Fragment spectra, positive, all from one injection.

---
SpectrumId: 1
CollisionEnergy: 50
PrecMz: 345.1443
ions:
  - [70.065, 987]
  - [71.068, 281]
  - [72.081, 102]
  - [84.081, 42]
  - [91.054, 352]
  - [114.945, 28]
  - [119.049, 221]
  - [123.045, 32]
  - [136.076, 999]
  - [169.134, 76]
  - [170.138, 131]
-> Likely Tyr-Tyr, NC(Cc1ccc(O)cc1)C(=O)NC(Cc1ccc(O)cc1)C(=O)O or a close isomer (C18H20N2O5, [M+H]+). Likely class: Carboxylic acids and derivatives. Confidence 0.82. The spectrum may be mixed. Retention 7.6 min.
Possible structures for C18H20N2O5 [M+H]+ (probability): Tyr-Tyr, NC(Cc1ccc(O)cc1)C(=O)NC(Cc1ccc(O)cc1)C(=O)O (0.82); none of these (0.18)
Peak assignments: 70.065: C4H8N+; 72.081: C4H10N+; 84.081: C5H10N+; 91.054: C7H7+; 119.049: C8H7O+; 136.076: C8H10NO+

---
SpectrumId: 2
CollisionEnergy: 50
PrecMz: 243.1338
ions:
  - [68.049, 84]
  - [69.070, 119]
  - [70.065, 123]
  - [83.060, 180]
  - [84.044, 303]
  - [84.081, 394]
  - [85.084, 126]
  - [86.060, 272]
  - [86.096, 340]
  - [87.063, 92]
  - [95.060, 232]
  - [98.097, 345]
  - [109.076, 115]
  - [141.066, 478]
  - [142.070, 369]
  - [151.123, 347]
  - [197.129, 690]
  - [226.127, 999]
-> Likely formula C11H18N2O4 ([M+H]+, ion C11H19N2O4+). Likely class: Carboxylic acids and derivatives. Confidence 0.95. Retention 7.7 min.
Peak assignments: 68.049: C4H6N+; 69.070: C5H9+; 70.065: C4H8N+; 83.060: C4H7N2+; 84.044: C4H6NO+; 84.081: C5H10N+; 86.060: C4H8NO+; 86.096: C5H12N+; 95.060: C5H7N2+; 98.097: C6H12N+; 109.076: C6H9N2+; 141.066: C6H9N2O2+; 151.123: C9H15N2+; 197.129: C10H17N2O2+

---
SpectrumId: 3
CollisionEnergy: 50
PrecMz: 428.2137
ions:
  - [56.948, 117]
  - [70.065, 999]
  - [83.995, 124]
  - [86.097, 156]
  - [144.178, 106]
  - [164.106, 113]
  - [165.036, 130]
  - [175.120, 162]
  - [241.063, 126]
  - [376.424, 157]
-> Low-mass fragments fit 164.106 C10H14NO+, 86.097 C5H12N+, 70.065 C4H8N+. Retention 7.6 min.

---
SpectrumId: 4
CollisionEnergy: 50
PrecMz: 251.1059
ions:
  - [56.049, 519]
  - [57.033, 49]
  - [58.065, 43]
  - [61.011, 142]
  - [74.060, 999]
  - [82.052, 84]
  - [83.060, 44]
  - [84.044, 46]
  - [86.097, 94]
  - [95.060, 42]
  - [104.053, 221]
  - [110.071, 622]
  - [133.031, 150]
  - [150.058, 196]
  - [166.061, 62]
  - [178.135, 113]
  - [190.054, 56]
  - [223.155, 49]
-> Likely Thr-Met, CSCCC(NC(=O)C(N)C(C)O)C(=O)O or a close isomer (C9H18N2O4S, [M+H]+). Likely class: Carboxylic acids and derivatives. Confidence 0.76. Retention 7.6 min.
Possible structures for C9H18N2O4S [M+H]+ (probability): Thr-Met, CSCCC(NC(=O)C(N)C(C)O)C(=O)O (0.76); none of these (0.24)
Peak assignments: 56.049: C3H6N+; 57.033: C3H5O+; 58.065: C3H8N+; 61.011: C2H5S+; 74.060: C3H8NO+; 83.060: C4H7N2+; 84.044: C4H6NO+; 86.097: C5H12N+; 95.060: C5H7N2+; 104.053: C4H10NS+; 133.031: C5H9O2S+; 150.058: C5H12NO2S+; 190.054: C7H12NO3S+

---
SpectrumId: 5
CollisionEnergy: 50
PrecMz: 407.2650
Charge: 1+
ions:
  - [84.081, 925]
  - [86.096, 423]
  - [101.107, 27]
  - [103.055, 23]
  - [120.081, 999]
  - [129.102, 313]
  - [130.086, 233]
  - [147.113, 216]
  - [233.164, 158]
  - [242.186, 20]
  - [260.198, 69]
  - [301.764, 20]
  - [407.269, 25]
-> [M+H]+ of C21H34N4O4; a weak lead is phenylalanylleucyllysine, CC(C)CC(NC(=O)C(N)Cc1ccccc1)C(=O)NC(CCCCN)C(=O)O or something close to it. Likely class: Polypeptides. Confidence 0.68. Retention 7.7 min.
Possible structures for C21H34N4O4 [M+H]+ (probability): phenylalanylleucyllysine, CC(C)CC(NC(=O)C(N)Cc1ccccc1)C(=O)NC(CCCCN)C(=O)O (0.68); FIK, CCC(C)C(NC(=O)C(N)Cc1ccccc1)C(=O)NC(CCCCN)C(=O)O (0.04); none of these (0.28)
Peak assignments: 84.081: C5H10N+; 86.096: C5H12N+; 120.081: C8H10N+; 129.102: C6H13N2O+; 130.086: C6H12NO2+; 147.113: C6H15N2O2+; 233.164: C14H21N2O+; 407.269: precursor

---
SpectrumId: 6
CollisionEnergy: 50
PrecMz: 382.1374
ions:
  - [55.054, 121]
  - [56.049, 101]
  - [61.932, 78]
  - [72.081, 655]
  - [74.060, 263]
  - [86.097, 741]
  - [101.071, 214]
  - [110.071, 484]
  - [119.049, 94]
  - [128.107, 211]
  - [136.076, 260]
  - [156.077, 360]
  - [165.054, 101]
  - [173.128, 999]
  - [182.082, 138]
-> [M+K]+ of C15H25N3O6; a weak lead is Pro-Val-Glu, CC(C)C(NC(=O)C1CCCN1)C(=O)NC(CCC(=O)O)C(=O)O or something close to it. This ion alone may not settle the call. Confidence 0.67. The spectrum may be mixed. Retention 7.6 min.
Peak assignments: 55.054: C4H7+; 56.049: C3H6N+; 72.081: C4H10N+; 74.060: C3H8NO+; 86.097: C5H12N+; 101.071: C4H9N2O+; 110.071: C5H8N3+; 119.049: C8H7O+; 128.107: C7H14NO+; 136.076: C8H10NO+; 156.077: C6H10N3O2+; 165.054: C9H9O3+; 173.128: C8H17N2O2+; 182.082: C9H12NO3+

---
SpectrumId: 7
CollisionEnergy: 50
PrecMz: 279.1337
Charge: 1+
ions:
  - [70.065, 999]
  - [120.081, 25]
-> Tentative composition C14H19N2O4+. Likely class: Carboxylic acids and derivatives. Confidence 0.82. Retention 7.6 min.
Possible structures for C14H18N2O4 [M+H]+ (probability): prolyltyrosine, O=C(O)C(Cc1ccc(O)cc1)NC(=O)C1CCCN1 (0.44); none of these (0.56)
Peak assignments: 70.065: C4H8N+

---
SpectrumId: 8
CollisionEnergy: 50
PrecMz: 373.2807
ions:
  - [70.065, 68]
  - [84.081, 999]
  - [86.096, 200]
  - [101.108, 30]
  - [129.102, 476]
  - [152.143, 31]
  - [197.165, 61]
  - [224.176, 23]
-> [M+H]+ of C18H36N4O4; a weak lead is Leu-Lys-Leu, CC(C)CC(N)C(=O)NC(CCCCN)C(=O)NC(CC(C)C)C(=O)O or something close to it. Likely class: Polypeptides. Confidence 0.53. Retention 7.7 min.
Peak assignments: 70.065: C4H8N+; 84.081: C5H10N+; 86.096: C5H12N+; 129.102: C6H13N2O+; 197.165: C11H21N2O+

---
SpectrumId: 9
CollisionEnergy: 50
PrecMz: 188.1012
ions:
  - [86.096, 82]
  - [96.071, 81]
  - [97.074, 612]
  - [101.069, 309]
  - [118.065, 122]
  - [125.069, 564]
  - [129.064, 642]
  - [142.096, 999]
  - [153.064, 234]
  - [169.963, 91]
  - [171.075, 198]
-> Neutral losses: NH3 to 171.075, H2O + NH3 to 153.064, CH2O2 to 142.096. Low-mass fragments fit 86.096 C5H12N+. Retention 7.6 min.

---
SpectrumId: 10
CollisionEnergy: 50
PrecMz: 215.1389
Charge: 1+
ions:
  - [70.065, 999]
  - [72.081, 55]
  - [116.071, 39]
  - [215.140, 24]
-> Likely H-Pro-Val-OH, CC(C)C(NC(=O)C1CCCN1)C(=O)O or a close isomer (C10H18N2O3, [M+H]+). Likely class: Carboxylic acids and derivatives. Confidence 0.78. Retention 7.6 min.
Possible structures for C10H18N2O3 [M+H]+ (probability): H-Pro-Val-OH, CC(C)C(NC(=O)C1CCCN1)C(=O)O (0.78); none of these (0.22)
Peak assignments: 70.065: C4H8N+; 72.081: C4H10N+; 215.140: precursor

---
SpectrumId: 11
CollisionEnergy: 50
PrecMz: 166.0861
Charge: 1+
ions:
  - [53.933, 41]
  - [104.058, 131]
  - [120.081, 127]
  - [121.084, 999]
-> Composition C9H12NO2+; not identified further. Much of the strong signal is not assigned to this ion. Retention 7.7 min.

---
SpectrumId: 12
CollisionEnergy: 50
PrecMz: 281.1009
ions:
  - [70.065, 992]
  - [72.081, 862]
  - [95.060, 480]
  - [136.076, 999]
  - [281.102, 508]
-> Likely formula C13H14N4O2 ([M+Na]+, ion C13H14N4NaO2+). A better scan would help confirm this. Confidence 0.77. Retention 7.6 min.
Possible structures for C13H14N4O2 [M+Na]+ (probability): 1-[2-(dimethylamino)ethyl]chromeno[3,4-d]triazol-4-one, CN(C)CCn1nnc2c(=O)oc3ccccc3c21 (0.34); none of these (0.66)
Peak assignments: 70.065: C4H8N+; 72.081: C4H10N+; 95.060: C5H7N2+; 136.076: C8H10NO+; 281.102: precursor

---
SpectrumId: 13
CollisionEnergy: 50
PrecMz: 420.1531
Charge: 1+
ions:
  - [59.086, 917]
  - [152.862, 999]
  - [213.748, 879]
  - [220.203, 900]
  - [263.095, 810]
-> Composition C18H27KN3O6+; not identified further. This ion alone may not settle the call. Retention 7.6 min.

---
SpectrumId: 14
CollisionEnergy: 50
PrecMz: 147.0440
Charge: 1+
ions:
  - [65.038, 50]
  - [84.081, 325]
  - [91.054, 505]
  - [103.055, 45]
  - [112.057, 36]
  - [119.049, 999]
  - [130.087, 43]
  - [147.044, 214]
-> Neutral losses: CO to 119.049. Low-mass fragments fit 91.054 C7H7+, 84.081 C5H10N+. Retention 7.6 min.

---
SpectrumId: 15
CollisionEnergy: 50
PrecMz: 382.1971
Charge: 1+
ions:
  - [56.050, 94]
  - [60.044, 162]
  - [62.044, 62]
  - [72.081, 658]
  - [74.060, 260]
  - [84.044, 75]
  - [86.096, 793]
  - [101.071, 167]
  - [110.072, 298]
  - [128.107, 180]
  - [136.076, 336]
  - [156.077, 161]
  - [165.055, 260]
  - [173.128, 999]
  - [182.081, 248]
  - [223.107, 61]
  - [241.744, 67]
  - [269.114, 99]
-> [M+H]+ of C18H27N3O6; a weak lead is Ile-Ser-Tyr, CCC(C)C(N)C(=O)NC(CO)C(=O)NC(Cc1ccc(O)cc1)C(=O)O or something close to it. Likely class: Polypeptides. Confidence 0.51. Retention 7.7 min.
Possible structures for C18H27N3O6 [M+H]+ (probability): Leu-Ser-Tyr, CC(C)CC(N)C(=O)NC(CO)C(=O)NC(Cc1ccc(O)cc1)C(=O)O (0.24); Ile-Ser-Tyr, CCC(C)C(N)C(=O)NC(CO)C(=O)NC(Cc1ccc(O)cc1)C(=O)O (0.15); none of these (0.61)
Peak assignments: 56.050: C3H6N+; 60.044: C2H6NO+; 72.081: C4H10N+; 74.060: C3H8NO+; 84.044: C4H6NO+; 86.096: C5H12N+; 101.071: C4H9N2O+; 110.072: C5H8N3+; 128.107: C7H14NO+; 136.076: C8H10NO+; 156.077: C6H10N3O2+; 165.055: C9H9O3+; 173.128: C8H17N2O2+; 182.081: C9H12NO3+; 223.107: C11H15N2O3+; 269.114: C12H17N2O5+

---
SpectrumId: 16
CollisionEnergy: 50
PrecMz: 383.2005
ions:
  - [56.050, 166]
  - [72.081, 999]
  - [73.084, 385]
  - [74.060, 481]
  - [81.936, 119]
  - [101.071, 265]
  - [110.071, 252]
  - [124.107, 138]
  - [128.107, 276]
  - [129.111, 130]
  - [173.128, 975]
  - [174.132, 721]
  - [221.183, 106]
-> Likely formula C18H27N3O6 ([M+H]+, ion C18H28N3O6+). The selected precursor is its M+1 isotope peak. Confidence 0.93. Retention 7.6 min.

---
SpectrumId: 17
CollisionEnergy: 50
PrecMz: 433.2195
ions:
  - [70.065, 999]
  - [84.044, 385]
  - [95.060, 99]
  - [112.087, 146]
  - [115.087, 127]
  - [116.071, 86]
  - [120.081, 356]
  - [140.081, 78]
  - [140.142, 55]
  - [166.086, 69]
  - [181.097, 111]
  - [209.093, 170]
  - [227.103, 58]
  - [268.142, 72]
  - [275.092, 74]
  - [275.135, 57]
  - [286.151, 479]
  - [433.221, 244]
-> Likely formula C20H28N6O5 ([M+H]+, ion C20H29N6O5+). Likely class: Polypeptides. Confidence 0.87. Retention 7.7 min.
Possible structures for C20H28N6O5 [M+H]+ (probability): N=C(N)NCCCC(NC(=O)C1CCC(=O)N1)C(=O)NC(Cc1ccccc1)C(=O)O (in silico) (0.13); none of these (0.87)
Peak assignments: 70.065: C4H8N+; 84.044: C4H6NO+; 95.060: C5H7N2+; 112.087: C5H10N3+; 115.087: C5H11N2O+; 116.071: C5H10NO2+; 120.081: C8H10N+; 140.081: C6H10N3O+; 140.142: C9H18N+; 166.086: C9H12NO2+; 181.097: C9H13N2O2+; 209.093: C10H13N2O3+; 227.103: C10H15N2O4+; 275.092: C15H15O5+; 275.135: C10H19N4O5+; 286.151: C11H20N5O4+; 433.221: precursor

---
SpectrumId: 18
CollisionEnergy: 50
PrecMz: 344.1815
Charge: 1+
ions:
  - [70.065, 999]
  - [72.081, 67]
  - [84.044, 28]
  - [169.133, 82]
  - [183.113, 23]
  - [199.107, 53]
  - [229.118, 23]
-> [M+H]+ of C15H25N3O6; a weak lead is Pro-Glu-Val, CC(C)C(NC(=O)C(CCC(=O)O)NC(=O)C1CCCN1)C(=O)O or something close to it. Likely class: Carboxylic acids and derivatives. Confidence 0.59. Retention 7.6 min.
Possible structures for C15H25N3O6 [M+H]+ (probability): Pro-Glu-Val, CC(C)C(NC(=O)C(CCC(=O)O)NC(=O)C1CCCN1)C(=O)O (0.59); none of these (0.41)
Peak assignments: 70.065: C4H8N+; 72.081: C4H10N+; 169.133: C9H17N2O+; 199.107: C9H15N2O3+

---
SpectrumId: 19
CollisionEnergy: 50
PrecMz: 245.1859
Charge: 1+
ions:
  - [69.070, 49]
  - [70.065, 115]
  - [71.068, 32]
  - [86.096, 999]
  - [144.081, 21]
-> [M+H]+ of C12H24N2O3; a weak lead is H-Leu-Ile-OH, CCC(C)C(NC(=O)C(N)CC(C)C)C(=O)O or something close to it. Likely class: Carboxylic acids and derivatives. Confidence 0.57. Retention 7.6 min.
Peak assignments: 69.070: C5H9+; 70.065: C4H8N+; 86.096: C5H12N+

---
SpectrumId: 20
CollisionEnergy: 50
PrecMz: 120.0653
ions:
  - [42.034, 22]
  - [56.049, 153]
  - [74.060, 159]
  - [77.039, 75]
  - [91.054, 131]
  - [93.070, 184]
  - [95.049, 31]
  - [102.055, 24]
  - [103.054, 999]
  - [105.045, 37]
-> Composition C4H10NO3+; not identified further. The spectrum may be mixed. Retention 7.6 min.

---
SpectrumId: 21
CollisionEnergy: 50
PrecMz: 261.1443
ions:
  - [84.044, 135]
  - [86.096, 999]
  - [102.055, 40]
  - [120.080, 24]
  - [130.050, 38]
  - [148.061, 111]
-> Likely Leu-Glu, CC(C)CC(N)C(=O)NC(CCC(=O)O)C(=O)O or a close isomer (C11H20N2O5, [M+H]+). Likely class: Carboxylic acids and derivatives. Confidence 0.88. Retention 7.6 min.
Possible structures for C11H20N2O5 [M+H]+ (probability): Leu-Glu, CC(C)CC(N)C(=O)NC(CCC(=O)O)C(=O)O (0.88); none of these (0.12)
Peak assignments: 84.044: C4H6NO+; 86.096: C5H12N+; 102.055: C4H8NO2+; 148.061: C5H10NO4+

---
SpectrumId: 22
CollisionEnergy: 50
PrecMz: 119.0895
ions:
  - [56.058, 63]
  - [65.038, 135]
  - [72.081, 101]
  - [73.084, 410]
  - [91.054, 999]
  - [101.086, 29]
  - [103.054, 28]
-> Neutral losses: CH2O2 to 73.084. The spectrum may be mixed. Retention 7.6 min.

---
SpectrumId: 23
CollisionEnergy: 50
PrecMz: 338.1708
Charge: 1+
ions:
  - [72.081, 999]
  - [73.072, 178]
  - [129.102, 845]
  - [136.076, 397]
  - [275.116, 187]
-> [M+H]+ of C16H23N3O5; a weak lead is Gly-Val-Tyr, CC(C)C(NC(=O)CN)C(=O)NC(Cc1ccc(O)cc1)C(=O)O or something close to it. Confidence 0.51. Retention 7.7 min.
Possible structures for C16H23N3O5 [M+H]+ (probability): Gly-Val-Tyr, CC(C)C(NC(=O)CN)C(=O)NC(Cc1ccc(O)cc1)C(=O)O (0.37); Tyr-Gly-Val, CC(C)C(NC(=O)CNC(=O)C(N)Cc1ccc(O)cc1)C(=O)O (0.06); Val-Gly-Tyr, CC(C)C(N)C(=O)NCC(=O)NC(Cc1ccc(O)cc1)C(=O)O (0.05); CC(C)C(NC(=O)CN)C(=O)NC(Cc1cccc(O)c1)C(=O)O (in silico) (0.03); none of these (0.49)
Peak assignments: 72.081: C4H10N+; 129.102: C6H13N2O+; 136.076: C8H10NO+; 275.116: C15H17NO4+•

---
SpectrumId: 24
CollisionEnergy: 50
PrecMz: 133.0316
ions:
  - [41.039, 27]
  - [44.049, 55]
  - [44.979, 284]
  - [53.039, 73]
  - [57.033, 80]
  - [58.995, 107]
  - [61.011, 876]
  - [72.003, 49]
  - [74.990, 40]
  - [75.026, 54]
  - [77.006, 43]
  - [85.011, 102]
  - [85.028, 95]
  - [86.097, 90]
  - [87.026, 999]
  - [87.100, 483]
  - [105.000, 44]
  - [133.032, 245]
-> Likely formula C5H8O2S ([M+H]+, ion C5H9O2S+). Confidence 0.73. The spectrum may be mixed. Retention 7.7 min.
Possible structures for C5H8O2S [M+H]+ (probability): 3-methylsulfanyloxolan-2-one, CSC1CCOC1=O (0.19); none of these (0.81)
Peak assignments: 44.979: CHS+; 53.039: C4H5+; 57.033: C3H5O+; 58.995: C2H3S+; 61.011: C2H5S+; 75.026: C3H7S+; 77.006: C2H5OS+; 85.011: C4H5S+; 85.028: C4H5O2+; 87.026: C4H7S+; 105.000: C3H5O2S+; 133.032: precursor

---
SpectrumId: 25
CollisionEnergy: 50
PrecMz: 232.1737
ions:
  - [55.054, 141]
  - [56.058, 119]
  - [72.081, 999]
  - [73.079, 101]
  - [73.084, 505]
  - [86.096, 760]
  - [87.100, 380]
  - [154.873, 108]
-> [M+H]+ of C11H22N2O3; a weak lead is ValylIsoleucine, CCC(C)C(NC(=O)C(N)C(C)C)C(=O)O or something close to it. Likely class: Carboxylic acids and derivatives. The selected precursor is its M+1 isotope peak. Confidence 0.51. Retention 7.6 min.

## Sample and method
Mass spectrometer: Thermo Orbitrap Exploris 240
Run type: pooled QC
This injection: material: Bacterial cells
Study: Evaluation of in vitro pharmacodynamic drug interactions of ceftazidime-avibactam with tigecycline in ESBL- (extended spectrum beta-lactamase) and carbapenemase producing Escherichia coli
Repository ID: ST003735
